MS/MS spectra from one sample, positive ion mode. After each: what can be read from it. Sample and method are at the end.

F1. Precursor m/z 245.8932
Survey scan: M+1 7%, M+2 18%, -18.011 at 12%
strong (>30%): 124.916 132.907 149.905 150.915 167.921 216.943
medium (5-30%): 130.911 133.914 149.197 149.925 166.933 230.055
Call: Likely inorganic or metal-containing ion. This scan alone may not settle the call. (p = 0.78). Eluted at 8 s. Collision energy 15.

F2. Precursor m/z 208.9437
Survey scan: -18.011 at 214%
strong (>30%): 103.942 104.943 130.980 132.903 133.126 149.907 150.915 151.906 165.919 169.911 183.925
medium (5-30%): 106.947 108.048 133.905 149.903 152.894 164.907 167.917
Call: Likely inorganic or metal-containing ion. This scan alone may not settle the call. (p = 0.78). Eluted at 12 s. Collision energy 15.

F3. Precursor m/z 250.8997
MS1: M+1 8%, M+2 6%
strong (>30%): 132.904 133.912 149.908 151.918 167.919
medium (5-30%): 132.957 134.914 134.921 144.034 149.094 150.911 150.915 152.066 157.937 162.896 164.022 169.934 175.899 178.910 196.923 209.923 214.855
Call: Likely inorganic or metal-containing ion. This scan alone may not settle the call. (p = 0.78). Eluted at 13 s. Collision energy 15.

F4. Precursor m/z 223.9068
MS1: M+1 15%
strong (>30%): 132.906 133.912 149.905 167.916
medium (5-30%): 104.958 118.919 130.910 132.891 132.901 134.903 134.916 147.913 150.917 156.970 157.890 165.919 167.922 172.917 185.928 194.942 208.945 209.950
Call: Likely inorganic or metal-containing ion. This scan alone may not settle the call. (p = 0.78). Eluted at 14 s. Collision energy 15.

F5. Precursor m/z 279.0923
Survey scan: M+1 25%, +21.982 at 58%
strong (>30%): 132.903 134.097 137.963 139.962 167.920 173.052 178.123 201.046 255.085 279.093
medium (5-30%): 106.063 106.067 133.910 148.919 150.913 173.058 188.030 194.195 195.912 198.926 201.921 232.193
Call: Tentatively Triphenylphosphine oxide, O=P(c1ccccc1)(c1ccccc1)c1ccccc1 (C18H15OP, [M+H]+). Much of the strong signal is not assigned to this ion. Eluted at 17 s. Collision energy 15.

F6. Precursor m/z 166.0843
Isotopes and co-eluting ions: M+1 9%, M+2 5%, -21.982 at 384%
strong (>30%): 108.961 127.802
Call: Best ion formula, uncertain: C7H13NNaO2+. This ion alone may not settle the call. Much of the strong signal is not assigned to this ion. Eluted at 21 s. Collision energy 15.

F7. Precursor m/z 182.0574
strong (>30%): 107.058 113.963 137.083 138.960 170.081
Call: The ion is C7H13KNO2+. This ion alone may not settle the call. Much of the strong signal is not assigned to this ion. The spectrum may be mixed. Eluted at 22 s. Collision energy 15.

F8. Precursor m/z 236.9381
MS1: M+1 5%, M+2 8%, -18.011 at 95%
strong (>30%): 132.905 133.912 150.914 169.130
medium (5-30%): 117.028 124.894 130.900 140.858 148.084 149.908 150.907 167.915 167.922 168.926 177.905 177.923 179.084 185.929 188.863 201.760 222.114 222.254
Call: Likely inorganic or metal-containing ion. This scan alone may not settle the call. (p = 0.78). Eluted at 26 s. Collision energy 15.

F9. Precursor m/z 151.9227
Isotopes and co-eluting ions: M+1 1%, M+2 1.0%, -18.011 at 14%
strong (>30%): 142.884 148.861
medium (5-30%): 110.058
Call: Likely inorganic or metal-containing ion. This scan alone may not settle the call. (p = 0.78). Eluted at 27 s. Collision energy 15.

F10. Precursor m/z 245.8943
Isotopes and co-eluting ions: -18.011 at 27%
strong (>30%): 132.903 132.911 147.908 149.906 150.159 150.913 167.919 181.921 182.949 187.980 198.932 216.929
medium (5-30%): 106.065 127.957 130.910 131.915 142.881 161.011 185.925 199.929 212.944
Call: Likely inorganic or metal-containing ion. This scan alone may not settle the call. (p = 0.78). Eluted at 29 s. Collision energy 15.

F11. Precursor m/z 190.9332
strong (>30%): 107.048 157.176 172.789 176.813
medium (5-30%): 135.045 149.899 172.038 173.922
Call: Likely inorganic or metal-containing ion. This scan alone may not settle the call. (p = 0.76). Eluted at 31 s. Collision energy 15.

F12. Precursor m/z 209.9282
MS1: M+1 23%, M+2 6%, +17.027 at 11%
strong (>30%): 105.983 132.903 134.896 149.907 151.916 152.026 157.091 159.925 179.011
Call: Likely inorganic or metal-containing ion. This scan alone may not settle the call. (p = 0.78). Eluted at 32 s. Collision energy 15.

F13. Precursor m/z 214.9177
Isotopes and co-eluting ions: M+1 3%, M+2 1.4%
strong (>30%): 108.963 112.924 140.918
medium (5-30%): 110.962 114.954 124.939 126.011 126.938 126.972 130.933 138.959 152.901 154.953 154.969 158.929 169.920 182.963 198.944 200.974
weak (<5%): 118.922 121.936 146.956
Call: Likely inorganic or metal-containing ion. (p = 0.80). Eluted at 35 s. Collision energy 15.

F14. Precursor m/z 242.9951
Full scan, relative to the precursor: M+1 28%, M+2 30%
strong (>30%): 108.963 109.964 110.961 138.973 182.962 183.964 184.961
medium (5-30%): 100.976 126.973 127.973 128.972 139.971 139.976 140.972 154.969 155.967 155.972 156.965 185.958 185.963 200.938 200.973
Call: Likely inorganic or metal-containing ion. (p = 0.80). Eluted at 37 s. Collision energy 15.

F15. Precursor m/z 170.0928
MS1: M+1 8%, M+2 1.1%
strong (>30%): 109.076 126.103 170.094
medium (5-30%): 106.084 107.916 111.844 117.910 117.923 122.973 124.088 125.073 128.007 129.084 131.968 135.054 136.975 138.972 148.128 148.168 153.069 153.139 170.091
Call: Best ion formula, uncertain: C7H12N3O2+. Much of the strong signal is not assigned to this ion. Eluted at 38 s. Collision energy 15.

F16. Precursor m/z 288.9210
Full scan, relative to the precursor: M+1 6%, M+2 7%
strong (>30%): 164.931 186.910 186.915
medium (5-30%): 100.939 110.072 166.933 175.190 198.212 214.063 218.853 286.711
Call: Likely inorganic or metal-containing ion. This scan alone may not settle the call. (p = 0.78). Eluted at 40 s. Collision energy 15.

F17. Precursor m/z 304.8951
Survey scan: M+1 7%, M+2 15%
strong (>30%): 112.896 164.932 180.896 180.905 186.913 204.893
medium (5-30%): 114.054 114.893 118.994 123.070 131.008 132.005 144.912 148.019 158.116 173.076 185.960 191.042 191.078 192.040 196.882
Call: Likely inorganic or metal-containing ion. This scan alone may not settle the call. (p = 0.78). Eluted at 40 s. Collision energy 15.

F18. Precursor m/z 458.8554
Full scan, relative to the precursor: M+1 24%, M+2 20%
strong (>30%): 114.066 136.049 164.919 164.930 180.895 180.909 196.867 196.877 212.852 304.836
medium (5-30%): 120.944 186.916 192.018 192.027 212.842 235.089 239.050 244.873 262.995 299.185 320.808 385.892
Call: Likely inorganic or metal-containing ion. This scan alone may not settle the call. (p = 0.78). Eluted at 42 s. Collision energy 15.

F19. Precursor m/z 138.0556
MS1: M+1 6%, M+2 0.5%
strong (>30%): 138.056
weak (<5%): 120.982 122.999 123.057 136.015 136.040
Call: Best ion formula, uncertain: C7H8NO2+. Eluted at 43 s. Collision energy 15.

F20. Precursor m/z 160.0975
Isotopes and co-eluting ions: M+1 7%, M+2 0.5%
strong (>30%): 160.098 [C7H14NO3+ precursor]
weak (<5%): 100.075 [C5H10NO+] 102.091 [C5H12NO+] 142.087 [C7H12NO2+]
Call: Ion C7H14NO3+, likely [M+H]+ of C7H13NO3; structure open. (p = 0.72). Eluted at 44 s. Collision energy 15.
Candidates for C7H13NO3 [M+H]+, with the chance of each: COC(=O)C1CC(O)CCN1: 0.15; methyl 5-hydroxypiperidine-2-carboxylate, COC(=O)C1CCC(O)CN1: 0.07; CC1NCC2OC1OC2CO: 0.04; other: 0.74

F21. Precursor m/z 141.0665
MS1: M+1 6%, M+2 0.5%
strong (>30%): 102.055 [C4H8NO2+]
medium (5-30%): 128.071 141.066 [C6H9N2O2+ precursor]
weak (<5%): 100.072 100.077 100.106 100.112 101.061 102.010 104.992 106.859 108.118 109.089 110.060 115.045 116.105 123.068 126.092 129.074 129.082 138.018 138.975
Call: The ion is C6H9N2O2+. This scan alone may not settle the call. (p = 0.91). Eluted at 45 s. Collision energy 15.

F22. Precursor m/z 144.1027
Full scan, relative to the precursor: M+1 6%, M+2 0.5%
strong (>30%): 144.103 [C7H14NO2+ precursor]
weak (<5%): 102.055 [C4H8NO2+] 103.058
Call: Best ion formula, uncertain: C7H14NO2+. (p = 0.85). Eluted at 47 s. Collision energy 15.

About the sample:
Acquired on: Waters SYNAPT G2-S
